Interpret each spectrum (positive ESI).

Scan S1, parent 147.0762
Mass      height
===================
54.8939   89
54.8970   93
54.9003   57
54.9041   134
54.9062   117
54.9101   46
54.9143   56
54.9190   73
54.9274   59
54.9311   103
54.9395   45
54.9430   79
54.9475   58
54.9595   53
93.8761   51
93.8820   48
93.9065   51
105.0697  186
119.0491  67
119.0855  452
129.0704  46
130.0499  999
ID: Tentative composition C5H11N2O3+. A better scan would help confirm this. It comes off at 5.0 min.
Assigned peaks: 130.0499 C5H8NO3+ loss of NH3

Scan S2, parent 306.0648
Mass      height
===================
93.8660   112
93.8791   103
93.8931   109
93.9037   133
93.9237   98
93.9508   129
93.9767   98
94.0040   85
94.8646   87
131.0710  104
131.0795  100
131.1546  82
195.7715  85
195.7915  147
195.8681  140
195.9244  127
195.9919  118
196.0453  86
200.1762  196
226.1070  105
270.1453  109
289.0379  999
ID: Losses from the precursor: NH3 to 289.0379, SO3 to 226.1070. It comes off at 5.1 min.

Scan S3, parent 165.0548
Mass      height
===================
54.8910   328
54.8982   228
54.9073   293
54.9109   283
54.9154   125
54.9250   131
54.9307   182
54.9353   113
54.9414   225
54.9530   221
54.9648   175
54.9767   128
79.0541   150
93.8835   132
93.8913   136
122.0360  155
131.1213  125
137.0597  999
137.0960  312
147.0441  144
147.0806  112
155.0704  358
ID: Tentative composition C9H9O3+. Much of the strong signal is not assigned to this ion. It comes off at 5.1 min.

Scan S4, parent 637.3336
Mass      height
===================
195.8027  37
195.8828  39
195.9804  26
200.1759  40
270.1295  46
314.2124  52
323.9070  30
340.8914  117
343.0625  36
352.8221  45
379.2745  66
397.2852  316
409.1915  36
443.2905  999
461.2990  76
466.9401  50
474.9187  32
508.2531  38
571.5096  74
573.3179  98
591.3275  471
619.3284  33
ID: Losses from the precursor: CH2O2 to 591.3275. It comes off at 5.2 min.

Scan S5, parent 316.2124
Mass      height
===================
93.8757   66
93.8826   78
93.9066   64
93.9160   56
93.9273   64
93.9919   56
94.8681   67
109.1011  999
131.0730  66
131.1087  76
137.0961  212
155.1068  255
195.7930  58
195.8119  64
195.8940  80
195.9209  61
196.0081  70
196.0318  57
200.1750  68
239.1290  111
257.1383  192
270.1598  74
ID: The ion is C16H30NO5+. A better scan would help confirm this. It comes off at 5.3 min.
Assigned peaks: 93.9919 C4NO2+; 109.1011 C8H13+; 137.0961 C9H13O+; 155.1068 C9H15O2+; 257.1383 C13H21O5+ loss of C3H9N

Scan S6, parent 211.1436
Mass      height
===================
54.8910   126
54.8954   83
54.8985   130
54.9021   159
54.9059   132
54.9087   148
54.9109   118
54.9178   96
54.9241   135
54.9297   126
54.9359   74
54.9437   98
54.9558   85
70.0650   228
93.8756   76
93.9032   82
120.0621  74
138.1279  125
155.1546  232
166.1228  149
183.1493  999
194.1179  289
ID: [M+H]+ of C11H18N2O2; a weak lead is Cyclo(proline-leucine), CC(C)CC1NC(=O)C2CCCN2C1=O or something close to it. It comes off at 5.3 min.
Assigned peaks: 70.0650 C4H8N+; 138.1279 C9H16N+ loss of C2H3NO2; 155.1546 C9H19N2+ loss of C2O2; 166.1228 C10H16NO+ loss of CH3NO; 183.1493 C10H19N2O+ loss of CO; 194.1179 C11H16NO2+ loss of NH3
Structure candidates for C11H18N2O2 [M+H]+, most likely first: Cyclo(proline-leucine), CC(C)CC1NC(=O)C2CCCN2C1=O 0.57; not listed 0.43

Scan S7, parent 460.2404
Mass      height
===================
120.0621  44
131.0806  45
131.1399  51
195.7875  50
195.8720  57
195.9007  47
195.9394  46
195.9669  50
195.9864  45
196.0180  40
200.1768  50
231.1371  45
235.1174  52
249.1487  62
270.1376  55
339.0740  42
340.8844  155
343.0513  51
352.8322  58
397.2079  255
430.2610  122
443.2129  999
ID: Losses from the precursor: NH3 to 443.2129. It comes off at 5.3 min.

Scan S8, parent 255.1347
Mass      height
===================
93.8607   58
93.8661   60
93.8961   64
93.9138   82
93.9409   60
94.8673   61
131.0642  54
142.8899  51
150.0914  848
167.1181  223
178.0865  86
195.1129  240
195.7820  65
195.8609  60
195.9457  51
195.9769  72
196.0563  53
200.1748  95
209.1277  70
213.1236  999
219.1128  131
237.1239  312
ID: Likely formula C12H18N2O4 ([M+H]+, ion C12H19N2O4+). Class: Carboxylic acids and derivatives. It comes off at 5.5 min.
Assigned peaks: 150.0914 C9H12NO+; 167.1181 C9H15N2O+ loss of C3H4O3; 178.0865 C10H12NO2+ loss of C2H7NO2; 195.1129 C10H15N2O2+ loss of C2H4O2; 209.1277 C11H17N2O2+ loss of CH2O2; 213.1236 C10H17N2O3+ loss of C2H2O; 219.1128 C12H15N2O2+ loss of 2 H2O
Structure candidates for C12H18N2O4 [M+H]+, most likely first: 2-acetamido-6-(5-oxo-2H-pyrrol-1-yl)hexanoic acid, CC(=O)NC(CCCCN1CC=CC1=O)C(=O)O 0.10; CC#CC(=O)NCCCCC(NC(C)=O)C(=O)O (in silico) 0.06; not listed 0.84

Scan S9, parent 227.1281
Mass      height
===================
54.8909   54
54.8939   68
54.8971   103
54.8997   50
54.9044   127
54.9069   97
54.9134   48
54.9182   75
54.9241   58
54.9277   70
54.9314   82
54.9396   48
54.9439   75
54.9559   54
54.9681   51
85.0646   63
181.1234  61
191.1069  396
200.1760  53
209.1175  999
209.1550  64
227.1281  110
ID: Tentative composition C12H19O4+. It comes off at 5.5 min.
Assigned peaks: 85.0646 C5H9O+; 191.1069 C12H15O2+ loss of 2 H2O; 209.1175 C12H17O3+ loss of H2O; 227.1281 C12H19O4+ precursor

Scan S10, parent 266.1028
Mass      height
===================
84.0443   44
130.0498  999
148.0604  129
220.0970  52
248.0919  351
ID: [M+H]+ of C13H15NO5; best candidate, uncertain: N-Phenylacetylglutamic acid, O=C(O)CCC(NC(=O)Cc1ccccc1)C(=O)O. It comes off at 5.5 min.
Assigned peaks: 84.0443 C4H6NO+; 130.0498 C5H8NO3+; 148.0604 C5H10NO4+; 220.0970 C12H14NO3+ loss of CH2O2; 248.0919 C13H14NO4+ loss of H2O
Structure candidates for C13H15NO5 [M+H]+, most likely first: N-Phenylacetylglutamic acid, O=C(O)CCC(NC(=O)Cc1ccccc1)C(=O)O 0.51; not listed 0.49

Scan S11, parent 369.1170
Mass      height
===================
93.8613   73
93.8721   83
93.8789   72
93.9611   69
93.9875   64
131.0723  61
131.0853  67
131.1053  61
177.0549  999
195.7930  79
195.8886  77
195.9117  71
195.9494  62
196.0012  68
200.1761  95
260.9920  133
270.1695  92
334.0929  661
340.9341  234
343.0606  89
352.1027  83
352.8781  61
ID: Tentative composition C17H21O9+. A better scan would help confirm this. Much of the strong signal is not assigned to this ion. It comes off at 5.5 min.

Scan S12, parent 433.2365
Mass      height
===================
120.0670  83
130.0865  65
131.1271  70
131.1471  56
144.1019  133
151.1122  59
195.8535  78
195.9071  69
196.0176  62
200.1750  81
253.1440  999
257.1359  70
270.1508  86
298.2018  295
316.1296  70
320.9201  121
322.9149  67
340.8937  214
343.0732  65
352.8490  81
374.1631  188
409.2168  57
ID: Losses from the precursor: C3H9N to 374.1631. It comes off at 5.7 min.

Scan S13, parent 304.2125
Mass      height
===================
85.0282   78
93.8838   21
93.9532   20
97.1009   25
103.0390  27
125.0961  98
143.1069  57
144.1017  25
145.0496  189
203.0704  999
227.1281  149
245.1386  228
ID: Tentative composition C15H30NO5+. Much of the strong signal is not assigned to this ion. It comes off at 5.9 min.

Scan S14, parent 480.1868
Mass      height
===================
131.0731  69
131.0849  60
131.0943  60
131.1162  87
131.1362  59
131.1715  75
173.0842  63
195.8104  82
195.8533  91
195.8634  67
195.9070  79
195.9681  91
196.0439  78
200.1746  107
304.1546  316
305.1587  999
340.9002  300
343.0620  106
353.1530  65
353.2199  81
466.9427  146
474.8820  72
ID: Tentative composition C23H30NO10+. It comes off at 5.9 min.
Assigned peaks: 131.0849 C10H11+; 196.0439 C5H10NO7+; 304.1546 C17H22NO4+; 305.1587 C14H25O7+

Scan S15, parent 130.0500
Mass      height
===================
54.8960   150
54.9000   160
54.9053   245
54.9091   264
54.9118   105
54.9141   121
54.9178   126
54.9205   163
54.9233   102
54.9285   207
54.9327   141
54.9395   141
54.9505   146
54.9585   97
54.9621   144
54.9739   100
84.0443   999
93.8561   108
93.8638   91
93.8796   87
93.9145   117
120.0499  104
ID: Likely formula C5H7NO3 ([M+H]+, ion C5H8NO3+). Much of the strong signal is not assigned to this ion. It comes off at 6.1 min.

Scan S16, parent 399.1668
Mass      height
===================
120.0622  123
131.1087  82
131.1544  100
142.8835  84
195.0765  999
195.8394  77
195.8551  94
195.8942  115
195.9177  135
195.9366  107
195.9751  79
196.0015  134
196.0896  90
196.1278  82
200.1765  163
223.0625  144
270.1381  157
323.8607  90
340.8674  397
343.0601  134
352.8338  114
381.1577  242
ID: Tentative composition C20H23N4O5+. A better scan would help confirm this. It comes off at 6.1 min.

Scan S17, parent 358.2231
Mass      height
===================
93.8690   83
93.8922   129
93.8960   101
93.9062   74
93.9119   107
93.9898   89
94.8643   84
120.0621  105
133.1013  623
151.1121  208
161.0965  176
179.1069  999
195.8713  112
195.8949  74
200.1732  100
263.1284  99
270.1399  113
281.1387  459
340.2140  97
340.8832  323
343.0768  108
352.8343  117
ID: Tentative composition C18H32NO6+. A better scan would help confirm this. It comes off at 6.2 min.
Assigned peaks: 133.1013 C10H13+; 151.1121 C10H15O+; 161.0965 C11H13O+; 179.1069 C11H15O2+; 281.1387 C15H21O5+ loss of C3H11NO

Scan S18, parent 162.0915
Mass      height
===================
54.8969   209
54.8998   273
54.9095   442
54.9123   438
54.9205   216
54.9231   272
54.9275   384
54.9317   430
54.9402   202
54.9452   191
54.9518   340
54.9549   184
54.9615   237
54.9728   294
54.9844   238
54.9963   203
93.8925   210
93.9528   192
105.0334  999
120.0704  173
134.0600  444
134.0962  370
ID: Tentative composition C10H12NO+. A better scan would help confirm this. Much of the strong signal is not assigned to this ion. It comes off at 6.2 min.

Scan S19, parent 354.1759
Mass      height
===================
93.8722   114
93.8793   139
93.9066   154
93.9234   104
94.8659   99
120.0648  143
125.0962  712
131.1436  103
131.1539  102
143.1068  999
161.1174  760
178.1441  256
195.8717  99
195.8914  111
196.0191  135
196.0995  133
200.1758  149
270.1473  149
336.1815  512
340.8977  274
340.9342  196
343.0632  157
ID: Tentative composition C14H28NO9+. It comes off at 6.2 min.
Assigned peaks: 125.0962 C8H13O+; 131.1436 C8H19O+; 143.1068 C8H15O2+; 161.1174 C8H17O3+; 178.1441 C8H20NO3+

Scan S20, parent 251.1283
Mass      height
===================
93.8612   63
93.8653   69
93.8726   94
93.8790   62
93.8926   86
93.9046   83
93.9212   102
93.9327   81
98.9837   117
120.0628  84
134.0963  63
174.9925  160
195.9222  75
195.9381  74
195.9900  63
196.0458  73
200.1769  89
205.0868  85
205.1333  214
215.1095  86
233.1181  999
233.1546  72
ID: Tentative composition C14H19O4+. Another ion of the same compound would help confirm this. It comes off at 6.3 min.

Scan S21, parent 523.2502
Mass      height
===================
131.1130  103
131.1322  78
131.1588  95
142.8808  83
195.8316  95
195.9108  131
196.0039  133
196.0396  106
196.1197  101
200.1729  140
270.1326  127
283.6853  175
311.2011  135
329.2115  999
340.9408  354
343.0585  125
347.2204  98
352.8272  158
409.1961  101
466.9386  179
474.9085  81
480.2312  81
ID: Tentative composition C25H40NaO10+. Much of the strong signal is not assigned to this ion. It comes off at 6.3 min.

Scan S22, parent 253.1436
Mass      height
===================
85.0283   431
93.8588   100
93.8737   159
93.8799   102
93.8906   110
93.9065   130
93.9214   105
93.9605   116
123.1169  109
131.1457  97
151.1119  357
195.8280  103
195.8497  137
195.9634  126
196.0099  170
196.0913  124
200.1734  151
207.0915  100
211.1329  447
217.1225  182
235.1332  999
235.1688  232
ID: Likely formula C14H20O4 ([M+H]+, ion C14H21O4+). It comes off at 6.4 min.
Assigned peaks: 85.0283 C4H5O2+; 123.1169 C9H15+; 151.1119 C10H15O+; 211.1329 C12H19O3+ loss of C2H2O; 217.1225 C14H17O2+ loss of 2 H2O; 235.1332 C14H19O3+ loss of H2O

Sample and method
Organism or sample type: Homo sapiens
Instrument: LTQ Orbitrap
Study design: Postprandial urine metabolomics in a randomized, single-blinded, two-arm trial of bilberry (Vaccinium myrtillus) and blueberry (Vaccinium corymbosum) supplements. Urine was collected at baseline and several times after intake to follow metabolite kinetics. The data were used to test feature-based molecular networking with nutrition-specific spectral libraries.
Material: urine
Method: positive ionization, DDA, LTQ Orbitrap
Treatment: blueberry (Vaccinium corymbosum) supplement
Time: 240 min
Dataset: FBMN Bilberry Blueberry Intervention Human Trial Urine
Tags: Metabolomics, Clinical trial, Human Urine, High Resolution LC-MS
